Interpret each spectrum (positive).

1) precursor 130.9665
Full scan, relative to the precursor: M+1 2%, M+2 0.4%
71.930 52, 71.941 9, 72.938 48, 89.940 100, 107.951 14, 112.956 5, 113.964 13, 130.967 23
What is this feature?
Likely inorganic or metal-containing ion. Elutes at 1019 s. Collision energy 30.

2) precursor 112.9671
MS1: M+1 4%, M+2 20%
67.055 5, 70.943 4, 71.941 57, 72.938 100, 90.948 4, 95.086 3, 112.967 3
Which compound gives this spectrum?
Likely inorganic or metal-containing ion. Elutes at 1020 s. Collision energy 30.

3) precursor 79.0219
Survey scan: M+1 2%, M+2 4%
56.966 26, 61.011 28 [C2H5S+ loss of H2O], 62.019 8, 62.991 3, 63.999 92, 67.511 3, 79.022 100 [C2H7OS+ precursor]
Annotation?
Best ion formula, uncertain: C2H7OS+. Elutes at 1022 s. Collision energy 30.
Possible structures for C2H6OS [M+H]+ (probability): 0.40 Dimethyl sulfoxide, C[S+](C)[O-]; 0.04 2-Mercaptoethanol, OCCS; 0.56 something else

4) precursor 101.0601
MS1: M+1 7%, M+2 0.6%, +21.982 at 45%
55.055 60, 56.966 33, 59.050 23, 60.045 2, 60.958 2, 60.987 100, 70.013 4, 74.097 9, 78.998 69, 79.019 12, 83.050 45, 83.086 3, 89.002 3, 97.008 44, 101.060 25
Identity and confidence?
Ion C5H9O2+, likely [M+H]+ of C5H8O2; structure open. Much of the strong signal is not assigned to this ion. Elutes at 1022 s. Collision energy 30.

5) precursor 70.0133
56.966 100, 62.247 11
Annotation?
Likely inorganic or metal-containing ion. A better scan would help confirm this. Elutes at 1023 s. Collision energy 30.

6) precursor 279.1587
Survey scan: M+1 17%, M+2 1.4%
57.071 10 [C4H9+], 121.029 2, 149.024 100 [C8H5O3+], 150.027 3
Identity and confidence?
Tentatively Dibutyl phthalate, CCCCOC(=O)c1ccccc1C(=O)OCCCC or a related isomer (C16H22O4, [M+H]+). Class: Benzene and substituted derivatives. Elutes at 1025 s. Collision energy 30.
Possible structures for C16H22O4 [M+H]+ (probability): 0.68 Dibutyl phthalate, CCCCOC(=O)c1ccccc1C(=O)OCCCC; 0.09 Diisobutyl phthalate, CC(C)COC(=O)c1ccccc1C(=O)OCC(C)C; 0.23 something else

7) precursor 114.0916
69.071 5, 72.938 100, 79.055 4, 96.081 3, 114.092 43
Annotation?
Best ion formula, uncertain: C6H12NO+. Much of the strong signal is not assigned to this ion. The spectrum may be mixed. Elutes at 1026 s. Collision energy 30.

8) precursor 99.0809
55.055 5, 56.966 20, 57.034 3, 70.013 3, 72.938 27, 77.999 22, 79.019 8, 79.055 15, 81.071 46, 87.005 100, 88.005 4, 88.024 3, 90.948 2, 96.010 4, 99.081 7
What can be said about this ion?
Composition C6H11O+; not identified further. Much of the strong signal is not assigned to this ion. The spectrum may be mixed. Elutes at 1026 s. Collision energy 30.

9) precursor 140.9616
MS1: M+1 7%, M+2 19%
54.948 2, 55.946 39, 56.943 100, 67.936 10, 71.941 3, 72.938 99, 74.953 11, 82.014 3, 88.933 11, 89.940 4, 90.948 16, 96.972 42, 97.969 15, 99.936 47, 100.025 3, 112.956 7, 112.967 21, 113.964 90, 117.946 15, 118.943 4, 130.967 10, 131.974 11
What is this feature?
Likely inorganic or metal-containing ion. Elutes at 1028 s. Collision energy 30.

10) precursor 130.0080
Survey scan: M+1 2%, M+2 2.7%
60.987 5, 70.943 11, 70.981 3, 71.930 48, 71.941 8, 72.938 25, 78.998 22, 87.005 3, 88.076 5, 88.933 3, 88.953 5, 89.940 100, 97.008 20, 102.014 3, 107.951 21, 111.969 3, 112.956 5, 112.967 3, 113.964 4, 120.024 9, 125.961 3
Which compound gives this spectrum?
Likely inorganic or metal-containing ion. Elutes at 1028 s. Collision energy 30.

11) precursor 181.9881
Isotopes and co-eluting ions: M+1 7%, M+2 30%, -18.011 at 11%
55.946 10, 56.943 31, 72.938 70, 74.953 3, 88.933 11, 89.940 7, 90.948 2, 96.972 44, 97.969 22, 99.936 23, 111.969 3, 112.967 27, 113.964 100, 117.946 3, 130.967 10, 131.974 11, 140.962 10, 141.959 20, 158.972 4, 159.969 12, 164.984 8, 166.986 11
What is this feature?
Likely inorganic or metal-containing ion. Elutes at 1029 s. Collision energy 30.

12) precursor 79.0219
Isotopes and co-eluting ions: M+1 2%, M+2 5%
56.966 27, 58.506 2, 60.987 2, 61.012 29 [C2H5S+ loss of H2O], 62.019 8, 62.991 3, 63.999 92, 67.511 4, 79.022 100 [C2H7OS+ precursor]
What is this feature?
Best ion formula, uncertain: C2H7OS+. Elutes at 1030 s. Collision energy 30.
Possible structures for C2H6OS [M+H]+ (probability): 0.40 Dimethyl sulfoxide, C[S+](C)[O-]; 0.04 2-Mercaptoethanol, OCCS; 0.56 something else

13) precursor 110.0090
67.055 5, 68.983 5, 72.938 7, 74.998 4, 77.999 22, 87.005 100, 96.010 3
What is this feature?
Reads as magnesium adduct ion (MgC3H4NO2+). The spectrum may be mixed. Elutes at 1030 s. Collision energy 30.

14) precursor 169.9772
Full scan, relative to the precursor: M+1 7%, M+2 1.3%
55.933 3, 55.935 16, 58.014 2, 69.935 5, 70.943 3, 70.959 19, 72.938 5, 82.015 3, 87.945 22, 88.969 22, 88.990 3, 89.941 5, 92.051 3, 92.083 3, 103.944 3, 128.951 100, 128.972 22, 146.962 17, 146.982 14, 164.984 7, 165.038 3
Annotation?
Likely inorganic or metal-containing ion. Elutes at 1030 s. Collision energy 30.

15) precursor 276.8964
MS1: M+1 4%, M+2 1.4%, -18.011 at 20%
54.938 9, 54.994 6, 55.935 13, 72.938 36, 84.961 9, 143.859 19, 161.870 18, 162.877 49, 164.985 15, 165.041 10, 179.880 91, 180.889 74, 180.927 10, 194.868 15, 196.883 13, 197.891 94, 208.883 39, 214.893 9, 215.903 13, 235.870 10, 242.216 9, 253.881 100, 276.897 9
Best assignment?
Likely inorganic or metal-containing ion. Elutes at 1031 s. Collision energy 30.

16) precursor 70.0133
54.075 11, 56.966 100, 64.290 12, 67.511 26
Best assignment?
Likely inorganic or metal-containing ion. A better scan would help confirm this. Elutes at 1031 s. Collision energy 30.

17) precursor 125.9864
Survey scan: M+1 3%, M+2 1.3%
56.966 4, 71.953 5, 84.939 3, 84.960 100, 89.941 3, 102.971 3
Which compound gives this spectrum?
Reads as calcium adduct ion (CaC3H4NO2+). Elutes at 1032 s. Collision energy 30.

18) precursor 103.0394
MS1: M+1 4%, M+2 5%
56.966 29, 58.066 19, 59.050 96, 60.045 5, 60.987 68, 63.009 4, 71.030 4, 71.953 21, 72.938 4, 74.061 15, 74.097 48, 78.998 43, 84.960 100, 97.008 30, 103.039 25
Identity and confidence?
Best ion formula, uncertain: C4H7O3+. This spectrum alone may not be enough to confirm it. Elutes at 1034 s. Collision energy 30.

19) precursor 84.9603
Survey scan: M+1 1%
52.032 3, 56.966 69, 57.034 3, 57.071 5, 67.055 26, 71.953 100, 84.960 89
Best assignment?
Likely inorganic or metal-containing ion. Elutes at 1034 s. Collision energy 30.

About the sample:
MS platform: Thermo Q Exactive Orbitrap
Sample metadata: method: positive mode, reversed phase; run type: pooled QC; chromatography: Reversed phase; Acquity UPLC HSS T3 (150 x 2.1mm,1.8um); material: Cultured cells
Title: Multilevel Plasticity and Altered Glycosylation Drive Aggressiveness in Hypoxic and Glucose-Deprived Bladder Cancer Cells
